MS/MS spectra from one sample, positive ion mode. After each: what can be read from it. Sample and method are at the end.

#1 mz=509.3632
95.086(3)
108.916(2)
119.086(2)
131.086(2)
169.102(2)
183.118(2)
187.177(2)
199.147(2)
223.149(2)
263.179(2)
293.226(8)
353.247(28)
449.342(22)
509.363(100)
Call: Tentatively dehydropachymic acid, C=C(CCC(C(=O)O)C1C(O)CC2(C)C3=CCC4C(C)(CCC(OC(C)=O)C4(C)C)C3=CCC12C)C(C)C (C33H50O5, [M+H-H2O]+). Retention time: 18.2 min.
Structure candidates for C33H50O5 [M+H-H2O]+, most likely first: dehydropachymic acid, C=C(CCC(C(=O)O)C1C(O)CC2(C)C3=CCC4C(C)(CCC(OC(C)=O)C4(C)C)C3=CCC12C)C(C)C (0.52); none of these (0.48)
Fragment ions: 95.086 C7H11+; 119.086 C9H11+; 131.086 C10H11+; 169.102 C13H13+; 183.118 C14H15+; 223.149 C17H19+; 293.226 C22H29+; 353.247 C24H33O2+; 449.342 C31H45O2+ (loss of C2H4O2); 509.363 C33H49O4+ (precursor)

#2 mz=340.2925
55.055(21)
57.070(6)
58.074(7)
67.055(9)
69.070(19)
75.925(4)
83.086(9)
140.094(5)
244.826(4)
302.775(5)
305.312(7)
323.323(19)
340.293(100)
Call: The ion is C21H39O3+. What was isolated is the M+1 isotope of that ion. Retention time: 18.2 min.

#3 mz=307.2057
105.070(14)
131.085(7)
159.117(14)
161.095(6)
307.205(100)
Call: C22H27O+; most likely C22H26O as [M+H]+. No structure assigned. Retention time: 18.2 min.
Structure candidates for C22H26O [M+H]+, most likely first: 1-methyl-4-[1-(2-phenylcyclohexyl)oxyprop-1-en-2-yl]benzene, CC(=COC1CCCCC1c1ccccc1)c1ccc(C)cc1 (0.11); 1,3-bis(4-ethylphenyl)hexa-1,3-dien-1-ol, CCC=C(C=C(O)c1ccc(CC)cc1)c1ccc(CC)cc1 (0.03); none of these (0.86)
Fragment ions: 105.070 C8H9+; 131.085 C10H11+; 159.117 C12H15+; 307.205 C22H27O+ (precursor)

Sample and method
Sample origin: Eurotium cristatum
Project: Chinese Hunan Fuzhuan brick tea project datasets
